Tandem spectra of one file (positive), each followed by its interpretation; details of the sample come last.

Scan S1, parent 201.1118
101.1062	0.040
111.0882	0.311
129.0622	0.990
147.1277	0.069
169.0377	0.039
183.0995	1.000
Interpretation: Tentative composition C10H17O4+. A better scan would help confirm this. Much of the strong signal is not assigned to this ion. RT 7.2 min.

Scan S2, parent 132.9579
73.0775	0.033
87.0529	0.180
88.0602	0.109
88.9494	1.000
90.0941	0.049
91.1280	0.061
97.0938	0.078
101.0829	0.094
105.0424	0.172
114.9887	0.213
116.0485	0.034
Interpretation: Reads as inorganic or metal-containing ion. A better scan would help confirm this. (p = 0.68). RT 7.2 min.

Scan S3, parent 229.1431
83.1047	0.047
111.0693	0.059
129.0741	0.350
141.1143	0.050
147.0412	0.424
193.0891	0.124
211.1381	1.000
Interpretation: Tentative composition C12H21O4+. A better scan would help confirm this. Much of the strong signal is not assigned to this ion. RT 7.2 min.

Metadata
Organism or sample type: Homo sapiens
Acquired on: LTQ Orbitrap Velos (Thermo Scientific)
Study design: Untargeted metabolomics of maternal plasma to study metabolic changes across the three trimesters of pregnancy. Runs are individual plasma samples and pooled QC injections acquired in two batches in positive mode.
This injection: material: maternal plasma
Title: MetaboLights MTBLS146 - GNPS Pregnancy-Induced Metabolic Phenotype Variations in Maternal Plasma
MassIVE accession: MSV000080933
